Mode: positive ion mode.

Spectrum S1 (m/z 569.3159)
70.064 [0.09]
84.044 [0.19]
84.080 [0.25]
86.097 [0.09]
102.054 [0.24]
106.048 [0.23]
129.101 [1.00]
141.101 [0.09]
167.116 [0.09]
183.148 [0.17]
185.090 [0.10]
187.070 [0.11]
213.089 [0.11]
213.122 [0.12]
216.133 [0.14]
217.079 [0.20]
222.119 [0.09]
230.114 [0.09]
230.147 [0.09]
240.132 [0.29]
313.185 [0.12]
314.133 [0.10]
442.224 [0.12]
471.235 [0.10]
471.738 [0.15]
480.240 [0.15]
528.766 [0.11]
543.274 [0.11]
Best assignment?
Small ions: 141.101 C7H13N2O+, 129.101 C6H13N2O+, 106.048 C3H8NO3+, 102.054 C4H8NO2+, 84.080 C5H10N+, 84.044 C4H6NO+. Possible markers: 84.080 (lysine or pipecolate immonium), 84.044 (glutamate or glutamine fragment). Eluted at 154 s.

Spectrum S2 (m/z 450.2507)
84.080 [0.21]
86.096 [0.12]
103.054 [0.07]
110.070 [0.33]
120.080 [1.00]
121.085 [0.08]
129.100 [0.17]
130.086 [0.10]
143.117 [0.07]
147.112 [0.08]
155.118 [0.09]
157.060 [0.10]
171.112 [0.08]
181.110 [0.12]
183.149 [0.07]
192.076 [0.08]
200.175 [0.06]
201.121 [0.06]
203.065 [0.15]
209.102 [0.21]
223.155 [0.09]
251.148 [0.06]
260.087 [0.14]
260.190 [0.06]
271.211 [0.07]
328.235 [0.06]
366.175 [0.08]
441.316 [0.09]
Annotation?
Small ions: 157.060 C6H9N2O3+, 143.117 C7H15N2O+, 130.086 C6H12NO2+, 120.080 C8H10N+, 110.070 C5H8N3+, 103.054 C8H7+, 86.096 C5H12N+, 84.080 C5H10N+. Possible markers: 120.080 (phenylalanine immonium), 110.070 (histidine immonium), 84.080 (lysine or pipecolate immonium). Eluted at 213 s.

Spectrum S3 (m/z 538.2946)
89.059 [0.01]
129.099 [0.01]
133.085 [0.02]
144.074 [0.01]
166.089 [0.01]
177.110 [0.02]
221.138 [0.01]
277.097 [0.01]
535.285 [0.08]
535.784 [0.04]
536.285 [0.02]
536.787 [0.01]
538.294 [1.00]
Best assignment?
Small ions: 89.059 C4H9O2+. Possible markers: 89.059 (polyethylene glycol unit). Eluted at 233 s.

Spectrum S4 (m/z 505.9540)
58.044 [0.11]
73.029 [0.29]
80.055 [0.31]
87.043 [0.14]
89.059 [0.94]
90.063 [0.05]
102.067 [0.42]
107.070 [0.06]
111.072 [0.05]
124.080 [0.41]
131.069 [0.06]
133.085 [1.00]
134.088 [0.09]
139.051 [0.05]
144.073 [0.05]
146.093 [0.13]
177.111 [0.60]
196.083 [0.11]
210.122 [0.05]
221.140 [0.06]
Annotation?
Small ions: 107.070 C4H11O3+, 89.059 C4H9O2+, 87.043 C4H7O2+. Possible markers: 89.059 (polyethylene glycol unit). Eluted at 253 s.

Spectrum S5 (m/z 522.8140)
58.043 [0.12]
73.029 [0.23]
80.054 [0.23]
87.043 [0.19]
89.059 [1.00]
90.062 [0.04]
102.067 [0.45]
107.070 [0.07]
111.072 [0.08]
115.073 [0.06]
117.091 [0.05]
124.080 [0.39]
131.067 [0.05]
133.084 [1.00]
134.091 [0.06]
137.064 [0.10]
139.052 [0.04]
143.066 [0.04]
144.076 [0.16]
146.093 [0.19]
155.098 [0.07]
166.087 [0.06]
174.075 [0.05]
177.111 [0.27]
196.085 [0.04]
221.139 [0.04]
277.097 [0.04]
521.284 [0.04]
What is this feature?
Small ions: 107.070 C4H11O3+, 89.059 C4H9O2+, 87.043 C4H7O2+, 73.029 C3H5O2+. Possible markers: 89.059 (polyethylene glycol unit). Eluted at 268 s.

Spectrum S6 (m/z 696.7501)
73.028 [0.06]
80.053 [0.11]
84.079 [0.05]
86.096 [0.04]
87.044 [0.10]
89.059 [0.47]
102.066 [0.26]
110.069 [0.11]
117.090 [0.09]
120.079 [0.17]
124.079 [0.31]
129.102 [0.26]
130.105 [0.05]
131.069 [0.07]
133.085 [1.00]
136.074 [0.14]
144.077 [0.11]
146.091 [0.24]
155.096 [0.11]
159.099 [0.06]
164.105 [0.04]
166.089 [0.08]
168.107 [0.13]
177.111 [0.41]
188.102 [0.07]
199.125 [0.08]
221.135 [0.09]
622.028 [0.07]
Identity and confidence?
Small ions: 117.090 C6H13O2+, 89.059 C4H9O2+, 73.028 C3H5O2+. Possible markers: 89.059 (polyethylene glycol unit). Eluted at 269 s.

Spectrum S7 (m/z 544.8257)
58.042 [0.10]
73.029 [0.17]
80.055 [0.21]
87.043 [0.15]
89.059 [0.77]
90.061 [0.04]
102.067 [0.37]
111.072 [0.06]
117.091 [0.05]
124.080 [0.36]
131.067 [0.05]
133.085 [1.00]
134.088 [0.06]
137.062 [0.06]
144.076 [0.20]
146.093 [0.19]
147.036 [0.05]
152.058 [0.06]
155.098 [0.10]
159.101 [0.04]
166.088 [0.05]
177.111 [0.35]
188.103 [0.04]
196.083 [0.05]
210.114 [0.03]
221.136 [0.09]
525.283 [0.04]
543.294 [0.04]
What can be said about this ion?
Small ions: 89.059 C4H9O2+, 87.043 C4H7O2+, 73.029 C3H5O2+. Possible markers: 89.059 (polyethylene glycol unit). Eluted at 270 s.

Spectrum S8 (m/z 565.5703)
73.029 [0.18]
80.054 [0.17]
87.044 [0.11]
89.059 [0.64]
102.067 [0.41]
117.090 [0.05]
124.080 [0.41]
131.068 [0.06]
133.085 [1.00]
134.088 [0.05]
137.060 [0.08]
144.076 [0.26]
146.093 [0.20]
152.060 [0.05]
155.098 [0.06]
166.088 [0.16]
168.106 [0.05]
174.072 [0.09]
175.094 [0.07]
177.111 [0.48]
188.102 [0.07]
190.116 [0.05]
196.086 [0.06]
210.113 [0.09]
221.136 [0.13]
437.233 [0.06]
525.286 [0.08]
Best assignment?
Small ions: 117.090 C6H13O2+, 89.059 C4H9O2+, 87.044 C4H7O2+, 73.029 C3H5O2+. Possible markers: 89.059 (polyethylene glycol unit). Eluted at 271 s.

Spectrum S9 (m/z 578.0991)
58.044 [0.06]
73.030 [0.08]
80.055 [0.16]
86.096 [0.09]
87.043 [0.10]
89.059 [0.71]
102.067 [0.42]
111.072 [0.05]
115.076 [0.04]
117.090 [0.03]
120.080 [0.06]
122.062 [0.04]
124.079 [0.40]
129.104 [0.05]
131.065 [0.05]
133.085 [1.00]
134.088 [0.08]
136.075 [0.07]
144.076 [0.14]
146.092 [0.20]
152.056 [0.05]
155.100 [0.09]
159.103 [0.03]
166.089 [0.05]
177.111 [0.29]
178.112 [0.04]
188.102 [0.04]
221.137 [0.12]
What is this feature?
Small ions: 136.075 C8H10NO+, 120.080 C8H10N+, 89.059 C4H9O2+, 87.043 C4H7O2+, 86.096 C5H12N+. Possible markers: 89.059 (polyethylene glycol unit). Eluted at 274 s.

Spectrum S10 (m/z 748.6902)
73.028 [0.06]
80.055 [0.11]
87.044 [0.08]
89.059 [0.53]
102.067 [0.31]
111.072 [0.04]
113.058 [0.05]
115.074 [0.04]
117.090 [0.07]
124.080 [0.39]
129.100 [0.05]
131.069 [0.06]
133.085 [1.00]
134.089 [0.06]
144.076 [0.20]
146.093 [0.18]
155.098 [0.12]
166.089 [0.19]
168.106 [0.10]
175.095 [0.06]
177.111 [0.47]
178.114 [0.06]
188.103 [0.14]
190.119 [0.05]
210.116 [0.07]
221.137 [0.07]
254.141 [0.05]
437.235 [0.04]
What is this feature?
Small ions: 117.090 C6H13O2+, 89.059 C4H9O2+, 87.044 C4H7O2+, 73.028 C3H5O2+. Possible markers: 89.059 (polyethylene glycol unit). Eluted at 284 s.

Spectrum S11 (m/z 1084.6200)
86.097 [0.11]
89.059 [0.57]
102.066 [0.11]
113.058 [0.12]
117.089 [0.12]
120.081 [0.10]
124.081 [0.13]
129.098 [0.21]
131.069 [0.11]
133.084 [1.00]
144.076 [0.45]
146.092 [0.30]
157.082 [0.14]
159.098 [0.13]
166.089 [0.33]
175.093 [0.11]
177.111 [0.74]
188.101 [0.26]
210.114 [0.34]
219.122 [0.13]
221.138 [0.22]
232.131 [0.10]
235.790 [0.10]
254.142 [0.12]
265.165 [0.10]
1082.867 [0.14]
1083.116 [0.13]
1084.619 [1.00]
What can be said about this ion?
Small ions: 89.059 C4H9O2+. Possible markers: 89.059 (polyethylene glycol unit). Eluted at 297 s.

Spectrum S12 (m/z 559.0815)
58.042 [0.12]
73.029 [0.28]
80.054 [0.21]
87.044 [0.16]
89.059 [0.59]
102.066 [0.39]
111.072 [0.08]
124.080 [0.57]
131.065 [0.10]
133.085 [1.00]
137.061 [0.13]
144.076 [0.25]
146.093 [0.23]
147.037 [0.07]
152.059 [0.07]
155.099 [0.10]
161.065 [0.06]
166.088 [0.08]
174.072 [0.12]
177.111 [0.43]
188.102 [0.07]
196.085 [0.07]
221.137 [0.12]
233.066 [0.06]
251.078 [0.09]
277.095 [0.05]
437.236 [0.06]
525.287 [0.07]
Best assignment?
Small ions: 89.059 C4H9O2+, 87.044 C4H7O2+, 73.029 C3H5O2+. Possible markers: 89.059 (polyethylene glycol unit). Eluted at 298 s.

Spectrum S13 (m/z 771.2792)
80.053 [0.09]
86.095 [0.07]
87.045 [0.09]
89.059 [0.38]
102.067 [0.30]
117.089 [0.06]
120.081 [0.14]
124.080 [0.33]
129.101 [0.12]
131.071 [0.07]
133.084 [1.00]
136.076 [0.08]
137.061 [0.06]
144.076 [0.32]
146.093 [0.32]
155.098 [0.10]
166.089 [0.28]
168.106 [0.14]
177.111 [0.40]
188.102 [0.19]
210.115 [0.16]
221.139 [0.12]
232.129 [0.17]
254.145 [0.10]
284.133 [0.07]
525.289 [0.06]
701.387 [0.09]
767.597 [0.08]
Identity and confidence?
Small ions: 89.059 C4H9O2+, 86.095 C5H12N+. Possible markers: 89.059 (polyethylene glycol unit). Eluted at 299 s.

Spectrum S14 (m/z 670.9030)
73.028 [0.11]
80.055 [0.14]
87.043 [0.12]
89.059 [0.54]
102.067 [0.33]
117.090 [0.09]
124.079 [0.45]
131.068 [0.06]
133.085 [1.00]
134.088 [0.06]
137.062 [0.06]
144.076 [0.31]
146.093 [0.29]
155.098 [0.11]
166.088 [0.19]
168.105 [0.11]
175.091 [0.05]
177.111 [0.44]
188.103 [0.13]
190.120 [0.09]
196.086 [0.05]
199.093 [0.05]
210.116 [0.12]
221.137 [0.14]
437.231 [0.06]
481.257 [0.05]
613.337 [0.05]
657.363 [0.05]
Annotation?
Small ions: 89.059 C4H9O2+, 87.043 C4H7O2+, 73.028 C3H5O2+. Possible markers: 89.059 (polyethylene glycol unit). Eluted at 299 s.

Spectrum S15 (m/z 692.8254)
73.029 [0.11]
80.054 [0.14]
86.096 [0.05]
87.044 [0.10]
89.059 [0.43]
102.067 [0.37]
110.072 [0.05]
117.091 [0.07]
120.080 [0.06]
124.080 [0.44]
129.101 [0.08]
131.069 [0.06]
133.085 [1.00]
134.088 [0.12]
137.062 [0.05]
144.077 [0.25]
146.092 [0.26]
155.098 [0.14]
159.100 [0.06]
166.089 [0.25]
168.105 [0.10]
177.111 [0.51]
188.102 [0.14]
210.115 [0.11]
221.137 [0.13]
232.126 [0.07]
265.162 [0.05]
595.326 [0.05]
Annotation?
Small ions: 120.080 C8H10N+, 89.059 C4H9O2+. Possible markers: 89.059 (polyethylene glycol unit). Eluted at 300 s.

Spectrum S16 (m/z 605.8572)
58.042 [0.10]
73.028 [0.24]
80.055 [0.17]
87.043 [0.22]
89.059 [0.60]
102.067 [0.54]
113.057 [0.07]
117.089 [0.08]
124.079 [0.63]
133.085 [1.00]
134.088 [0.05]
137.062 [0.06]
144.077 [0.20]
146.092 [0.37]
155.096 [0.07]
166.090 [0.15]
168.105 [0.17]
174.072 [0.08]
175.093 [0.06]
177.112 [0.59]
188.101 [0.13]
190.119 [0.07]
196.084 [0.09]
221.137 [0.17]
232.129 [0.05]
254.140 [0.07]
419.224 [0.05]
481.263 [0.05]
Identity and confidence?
Small ions: 89.059 C4H9O2+, 87.043 C4H7O2+, 73.028 C3H5O2+. Possible markers: 89.059 (polyethylene glycol unit). Eluted at 301 s.

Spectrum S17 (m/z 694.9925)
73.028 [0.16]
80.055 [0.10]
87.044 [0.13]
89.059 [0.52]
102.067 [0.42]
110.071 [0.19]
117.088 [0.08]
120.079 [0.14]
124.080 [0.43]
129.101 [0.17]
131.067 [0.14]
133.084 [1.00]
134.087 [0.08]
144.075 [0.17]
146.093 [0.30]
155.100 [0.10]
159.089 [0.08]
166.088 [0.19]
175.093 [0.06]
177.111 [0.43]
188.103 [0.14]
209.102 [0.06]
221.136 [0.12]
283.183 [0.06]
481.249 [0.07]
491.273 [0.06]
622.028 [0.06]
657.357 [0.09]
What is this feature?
Small ions: 129.101 C6H13N2O+, 89.059 C4H9O2+, 87.044 C4H7O2+, 73.028 C3H5O2+. Possible markers: 89.059 (polyethylene glycol unit). Eluted at 302 s.

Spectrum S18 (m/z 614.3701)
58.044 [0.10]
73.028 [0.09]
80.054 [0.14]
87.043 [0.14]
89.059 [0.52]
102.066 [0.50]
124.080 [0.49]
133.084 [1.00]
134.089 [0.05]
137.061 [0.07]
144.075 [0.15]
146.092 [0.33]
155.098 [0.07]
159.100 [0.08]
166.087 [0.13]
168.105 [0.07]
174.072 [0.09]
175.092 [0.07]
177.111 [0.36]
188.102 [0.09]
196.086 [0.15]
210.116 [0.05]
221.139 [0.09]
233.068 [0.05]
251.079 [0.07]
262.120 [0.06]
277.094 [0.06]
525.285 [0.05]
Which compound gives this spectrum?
Small ions: 89.059 C4H9O2+, 87.043 C4H7O2+, 73.028 C3H5O2+. Possible markers: 89.059 (polyethylene glycol unit). Eluted at 302 s.

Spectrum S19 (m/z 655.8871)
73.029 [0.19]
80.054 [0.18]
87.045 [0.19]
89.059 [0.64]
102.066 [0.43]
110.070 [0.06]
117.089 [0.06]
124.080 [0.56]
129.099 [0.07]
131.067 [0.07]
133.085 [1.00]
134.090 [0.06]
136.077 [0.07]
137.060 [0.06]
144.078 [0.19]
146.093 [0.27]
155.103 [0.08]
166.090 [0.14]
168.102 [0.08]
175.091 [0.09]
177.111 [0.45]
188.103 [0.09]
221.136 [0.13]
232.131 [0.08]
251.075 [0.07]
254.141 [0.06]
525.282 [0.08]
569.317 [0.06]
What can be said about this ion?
Small ions: 110.070 C5H8N3+, 89.059 C4H9O2+. Possible markers: 89.059 (polyethylene glycol unit). Eluted at 304 s.

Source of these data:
Species: Homo sapiens
MS platform: impact
Material: intestinal biopsy
Clinical group: inflammatory bowel disease
Keywords: IBD, Biopsy, GNPS, metabolomics
Repository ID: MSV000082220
